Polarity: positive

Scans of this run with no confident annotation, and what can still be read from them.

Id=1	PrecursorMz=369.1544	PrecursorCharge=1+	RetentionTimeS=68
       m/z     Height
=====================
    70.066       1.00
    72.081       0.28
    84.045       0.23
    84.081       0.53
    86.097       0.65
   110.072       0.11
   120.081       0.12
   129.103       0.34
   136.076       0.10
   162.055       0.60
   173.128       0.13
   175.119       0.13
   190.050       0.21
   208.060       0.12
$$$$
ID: By mass alone: 129.103 C6H13N2O+, 86.097 C5H12N+, 84.081 C5H10N+, 72.081 C4H10N+, 70.066 C4H8N+. Often a marker: 86.097 (leucine or isoleucine immonium), 84.081 (lysine or pipecolate immonium), 70.066 (proline immonium); isomers are possible. Formula: undetermined. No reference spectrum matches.

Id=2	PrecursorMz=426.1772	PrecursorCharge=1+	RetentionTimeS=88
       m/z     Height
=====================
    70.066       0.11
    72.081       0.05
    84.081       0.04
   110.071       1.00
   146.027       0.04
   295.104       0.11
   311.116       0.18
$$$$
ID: By mass alone: 110.071 C5H8N3+, 70.066 C4H8N+. Often a marker: 110.071 (histidine immonium); isomers are possible. Formula: undetermined. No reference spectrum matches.

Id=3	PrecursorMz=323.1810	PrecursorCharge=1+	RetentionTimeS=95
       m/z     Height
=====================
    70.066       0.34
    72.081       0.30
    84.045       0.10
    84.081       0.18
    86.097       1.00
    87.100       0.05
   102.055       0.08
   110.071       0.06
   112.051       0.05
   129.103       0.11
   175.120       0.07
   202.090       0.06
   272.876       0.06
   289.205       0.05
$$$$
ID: By mass alone: 129.103 C6H13N2O+, 86.097 C5H12N+, 84.081 C5H10N+, 72.081 C4H10N+, 70.066 C4H8N+. Often a marker: 86.097 (leucine or isoleucine immonium), 84.081 (lysine or pipecolate immonium), 70.066 (proline immonium); isomers are possible. Formula candidates: C13H27N2O7+ (score 0.41, explains 65%). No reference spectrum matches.

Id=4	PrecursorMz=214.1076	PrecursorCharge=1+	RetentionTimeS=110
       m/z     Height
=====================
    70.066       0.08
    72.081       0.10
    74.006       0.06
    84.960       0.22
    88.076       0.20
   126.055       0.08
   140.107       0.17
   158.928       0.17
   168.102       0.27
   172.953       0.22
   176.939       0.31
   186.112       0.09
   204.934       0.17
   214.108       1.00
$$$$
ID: Precursor loses CO to 186.112, CH2O2 to 168.102, C2H2O3 to 140.107. Ion formula C10H16NO4+; adduct and structure open. This scan alone may not settle the call.

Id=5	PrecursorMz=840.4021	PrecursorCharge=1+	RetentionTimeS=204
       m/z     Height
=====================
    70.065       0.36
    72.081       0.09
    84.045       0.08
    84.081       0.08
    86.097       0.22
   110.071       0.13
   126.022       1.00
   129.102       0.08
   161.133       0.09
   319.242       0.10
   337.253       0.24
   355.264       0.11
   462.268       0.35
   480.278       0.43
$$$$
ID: By mass alone: 161.133 C12H17+, 110.071 C5H8N3+, 86.097 C5H12N+, 72.081 C4H10N+, 70.065 C4H8N+. Often a marker: 86.097 (leucine or isoleucine immonium), 70.065 (proline immonium); isomers are possible. Formula: undetermined. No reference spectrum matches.

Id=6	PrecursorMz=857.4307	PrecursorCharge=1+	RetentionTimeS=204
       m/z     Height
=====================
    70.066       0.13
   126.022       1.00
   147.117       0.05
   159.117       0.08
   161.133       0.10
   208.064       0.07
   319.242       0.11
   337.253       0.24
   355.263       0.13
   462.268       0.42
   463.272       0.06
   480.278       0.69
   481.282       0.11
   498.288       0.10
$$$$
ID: By mass alone: 161.133 C12H17+, 159.117 C12H15+, 70.066 C4H8N+. Formula: undetermined. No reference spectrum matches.

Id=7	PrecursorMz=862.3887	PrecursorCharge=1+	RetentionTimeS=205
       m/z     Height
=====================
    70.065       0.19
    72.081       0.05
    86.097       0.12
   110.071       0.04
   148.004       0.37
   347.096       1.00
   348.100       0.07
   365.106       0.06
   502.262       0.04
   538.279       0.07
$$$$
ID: By mass alone: 86.097 C5H12N+, 72.081 C4H10N+, 70.065 C4H8N+. Often a marker: 70.065 (proline immonium); isomers are possible. Formula: undetermined. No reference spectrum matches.

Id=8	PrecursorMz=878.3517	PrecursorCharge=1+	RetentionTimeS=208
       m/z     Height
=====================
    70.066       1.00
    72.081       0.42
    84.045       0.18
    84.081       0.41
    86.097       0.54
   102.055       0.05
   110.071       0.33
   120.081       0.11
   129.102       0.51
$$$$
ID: By mass alone: 129.102 C6H13N2O+, 86.097 C5H12N+, 84.081 C5H10N+, 72.081 C4H10N+, 70.066 C4H8N+. Often a marker: 86.097 (leucine or isoleucine immonium), 84.081 (lysine or pipecolate immonium), 70.066 (proline immonium); isomers are possible. Formula: undetermined. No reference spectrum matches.
